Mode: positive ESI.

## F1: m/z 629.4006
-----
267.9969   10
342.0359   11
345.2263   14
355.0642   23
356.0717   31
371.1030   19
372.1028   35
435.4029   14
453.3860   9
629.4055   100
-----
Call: Ion formula C35H58NaO8+; adduct and structure open. Another ion of the same compound would help confirm this. tR 3.3 min.

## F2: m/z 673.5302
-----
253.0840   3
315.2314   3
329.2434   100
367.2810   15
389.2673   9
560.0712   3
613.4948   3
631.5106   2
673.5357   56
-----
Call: Tentative formulas, best first: C37H74N2O6P+ 0.08. tR 3.3 min.

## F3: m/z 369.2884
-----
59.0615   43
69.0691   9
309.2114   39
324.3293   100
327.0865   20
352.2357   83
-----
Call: By mass alone: 69.0691 C5H9+, 59.0615 C2H7N2+. tR 3.3 min.

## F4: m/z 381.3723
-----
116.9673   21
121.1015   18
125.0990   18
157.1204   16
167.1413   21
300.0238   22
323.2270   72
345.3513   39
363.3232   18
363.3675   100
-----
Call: Losses from the precursor: 2 H2O to 345.3513. By mass alone: 121.1015 C9H13+. tR 3.3 min.

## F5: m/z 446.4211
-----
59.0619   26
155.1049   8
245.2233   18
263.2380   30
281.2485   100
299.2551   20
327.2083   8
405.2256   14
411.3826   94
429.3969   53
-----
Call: Likely formula C26H52O4 ([M+NH4]+, ion C26H56NO4+). tR 3.3 min.

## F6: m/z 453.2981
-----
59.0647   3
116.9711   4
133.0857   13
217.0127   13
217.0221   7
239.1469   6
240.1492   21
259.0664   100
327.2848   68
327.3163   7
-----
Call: Best ion formula, uncertain: C22H46O7P+. A better scan would help confirm this. tR 3.3 min.

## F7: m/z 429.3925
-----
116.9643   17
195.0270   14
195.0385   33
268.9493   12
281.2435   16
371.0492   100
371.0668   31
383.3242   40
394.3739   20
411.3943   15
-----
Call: Best ion formula, uncertain: C26H53O4+. Another ion of the same compound would help confirm this. Much of the strong signal is not assigned to this ion. tR 3.4 min.

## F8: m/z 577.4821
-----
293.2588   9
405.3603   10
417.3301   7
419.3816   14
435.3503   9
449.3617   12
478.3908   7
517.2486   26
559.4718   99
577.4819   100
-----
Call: Likely formula C36H64O5 ([M+H]+, ion C36H65O5+). tR 3.4 min.
Peak assignments: 405.3603 C23H49O5+; 435.3503 C27H47O4+; 449.3617 C28H49O4+; 559.4718 C36H63O4+ (H2O lost); 577.4819 precursor

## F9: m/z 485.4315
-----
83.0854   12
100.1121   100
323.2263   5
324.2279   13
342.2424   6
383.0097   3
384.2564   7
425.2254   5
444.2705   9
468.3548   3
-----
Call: By mass alone: 100.1121 C6H14N+, 83.0854 C6H11+. Tentative formulas, best first: C28H57N2O4+ 0.11. tR 3.4 min.

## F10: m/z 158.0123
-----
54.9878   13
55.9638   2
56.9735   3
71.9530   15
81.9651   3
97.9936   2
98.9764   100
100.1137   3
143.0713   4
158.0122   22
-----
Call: Reads as inorganic or metal-containing ion. tR 3.4 min.

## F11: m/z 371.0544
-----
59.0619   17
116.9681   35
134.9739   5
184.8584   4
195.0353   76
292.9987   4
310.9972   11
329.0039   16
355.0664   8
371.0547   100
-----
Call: Best ion formula, uncertain: C22H11O6+. Possibly formed in the source. Much of the strong signal is not assigned to this ion. tR 3.4 min.

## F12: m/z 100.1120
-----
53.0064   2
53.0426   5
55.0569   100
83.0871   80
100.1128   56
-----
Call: Ion formula C6H14N+; adduct and structure open. tR 3.5 min.

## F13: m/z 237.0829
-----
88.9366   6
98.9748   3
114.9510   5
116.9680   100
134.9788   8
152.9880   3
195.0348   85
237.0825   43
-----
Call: Reads as calcium adduct ion (CaC8H21O3S+). tR 3.5 min.

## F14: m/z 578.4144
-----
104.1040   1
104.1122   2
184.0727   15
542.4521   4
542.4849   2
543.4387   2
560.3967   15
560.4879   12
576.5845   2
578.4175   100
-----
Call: Ion formula C30H61NO7P+; adduct and structure open. tR 3.5 min.

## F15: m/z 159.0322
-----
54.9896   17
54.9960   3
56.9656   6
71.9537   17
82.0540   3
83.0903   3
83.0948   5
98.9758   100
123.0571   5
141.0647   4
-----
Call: Reads as inorganic or metal-containing ion. tR 3.5 min.

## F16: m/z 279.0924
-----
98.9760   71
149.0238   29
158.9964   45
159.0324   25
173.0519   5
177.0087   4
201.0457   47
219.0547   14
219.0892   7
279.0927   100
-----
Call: Ion formula C18H16OP+; adduct and structure open. Much of the strong signal is not assigned to this ion. tR 3.5 min.

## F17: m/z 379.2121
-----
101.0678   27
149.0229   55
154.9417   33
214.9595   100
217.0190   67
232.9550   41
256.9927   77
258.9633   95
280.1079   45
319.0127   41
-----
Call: Best ion formula, uncertain: C21H31O6+. A better scan would help confirm this. Much of the strong signal is not assigned to this ion. tR 3.5 min.

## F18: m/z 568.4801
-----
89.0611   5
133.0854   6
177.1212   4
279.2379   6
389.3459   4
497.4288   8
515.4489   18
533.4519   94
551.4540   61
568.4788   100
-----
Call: Best ion formula, uncertain: C30H66NO8+. This spectrum alone may not be enough to confirm it. tR 3.5 min.

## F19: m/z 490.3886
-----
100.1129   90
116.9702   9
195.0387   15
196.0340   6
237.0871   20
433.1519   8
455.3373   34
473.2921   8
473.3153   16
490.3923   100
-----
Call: Ion formula C30H52NO4+; adduct and structure open. A better scan would help confirm this. tR 3.6 min.

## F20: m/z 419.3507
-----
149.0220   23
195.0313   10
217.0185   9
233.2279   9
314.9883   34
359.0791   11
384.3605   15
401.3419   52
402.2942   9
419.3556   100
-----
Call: Ion formula C27H47O3+; adduct and structure open. tR 3.6 min.

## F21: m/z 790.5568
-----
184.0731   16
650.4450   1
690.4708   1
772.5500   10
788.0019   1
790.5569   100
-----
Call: Best ion formula, uncertain: C42H81NO10P+. Class: Glycerophospholipids. tR 3.7 min.
Peak assignments: 184.0731 C5H15NO4P+; 690.4708 C36H69NO9P+; 772.5500 C42H79NO9P+ (H2O lost); 790.5569 precursor

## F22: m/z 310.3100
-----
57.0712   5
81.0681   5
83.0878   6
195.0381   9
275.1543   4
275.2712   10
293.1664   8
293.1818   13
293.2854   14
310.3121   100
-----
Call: Ion formula C20H40NO+; adduct and structure open. tR 3.7 min.

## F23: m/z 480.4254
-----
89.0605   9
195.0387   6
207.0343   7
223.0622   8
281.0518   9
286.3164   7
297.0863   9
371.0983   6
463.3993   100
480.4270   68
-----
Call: [M+NH4]+ of C26H54O6; a weak lead is 2-[2-[2-[2-(2-hexadecoxyethoxy)ethoxy]ethoxy]ethoxy]ethanol, CCCCCCCCCCCCCCCCOCCOCCOCCOCCOCCO or something close to it. Class: Organooxygen compounds. tR 3.7 min.
Structure candidates for C26H54O6 [M+NH4]+, most likely first: 2-[2-[2-[2-(2-hexadecoxyethoxy)ethoxy]ethoxy]ethoxy]ethanol, CCCCCCCCCCCCCCCCOCCOCCOCCOCCOCCO (54%); other (46%)
Peak assignments: 463.3993 C26H55O6+ (NH3 lost); 480.4270 precursor

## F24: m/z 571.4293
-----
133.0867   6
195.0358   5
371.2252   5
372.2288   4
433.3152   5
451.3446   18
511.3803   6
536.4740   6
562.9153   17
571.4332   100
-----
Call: By mass alone: 133.0867 C6H13O3+. Often a marker: 133.0867 (polyethylene glycol unit); isomers are possible. tR 3.7 min.

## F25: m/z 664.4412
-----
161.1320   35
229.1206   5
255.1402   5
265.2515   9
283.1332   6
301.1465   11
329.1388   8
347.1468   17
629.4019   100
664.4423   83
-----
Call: Best ion formula, uncertain: C37H62NO9+. tR 3.7 min.
Peak assignments: 161.1320 C12H17+; 265.2515 C18H33O+; 283.1332 C18H19O3+; 301.1465 C21H19NO+•; 329.1388 C19H21O5+; 629.4019 C37H57O8+ (H2O + NH3 lost); 664.4423 precursor

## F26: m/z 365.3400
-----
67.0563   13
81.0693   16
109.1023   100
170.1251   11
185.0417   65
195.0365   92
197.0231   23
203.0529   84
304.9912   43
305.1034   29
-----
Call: Best ion formula, uncertain: C24H45O2+. A better scan would help confirm this. tR 3.7 min.

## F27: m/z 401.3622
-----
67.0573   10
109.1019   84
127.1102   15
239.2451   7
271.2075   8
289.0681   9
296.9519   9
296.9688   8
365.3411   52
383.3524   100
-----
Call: Losses from the precursor: H2O to 383.3524. Tentative formulas, best first: C24H49O4+ 0.91. Top candidate: [M+H]+ of C24H48O4. Assuming C24H49O4+: fragments: 383.3524 C24H47O3+, 365.3411 C24H45O2+, 109.1019 C8H13+. tR 3.7 min.

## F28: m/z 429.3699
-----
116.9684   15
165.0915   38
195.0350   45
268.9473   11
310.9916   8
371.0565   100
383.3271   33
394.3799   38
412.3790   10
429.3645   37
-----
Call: Ion formula C29H49O2+; adduct and structure open. A better scan would help confirm this. tR 3.7 min.

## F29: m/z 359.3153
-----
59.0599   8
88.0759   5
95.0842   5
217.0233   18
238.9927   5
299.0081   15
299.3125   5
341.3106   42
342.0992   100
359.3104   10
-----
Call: Ion formula C21H43O4+; adduct and structure open. A better scan would help confirm this. Much of the strong signal is not assigned to this ion. tR 3.8 min.

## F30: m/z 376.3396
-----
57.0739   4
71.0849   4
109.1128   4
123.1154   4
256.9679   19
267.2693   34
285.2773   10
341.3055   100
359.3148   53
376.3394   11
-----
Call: Best ion formula, uncertain: C21H46NO4+. Another ion of the same compound would help confirm this. tR 3.8 min.
Peak assignments: 267.2693 C18H35O+; 341.3055 C21H41O3+ (H2O + NH3 lost); 359.3148 C21H43O4+ (NH3 lost); 376.3394 precursor

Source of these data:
Organism: Homo sapiens
Clinical group: bipolar disorder (type I)
Material: fasted plasma
Method: positive mode QTOF
Title: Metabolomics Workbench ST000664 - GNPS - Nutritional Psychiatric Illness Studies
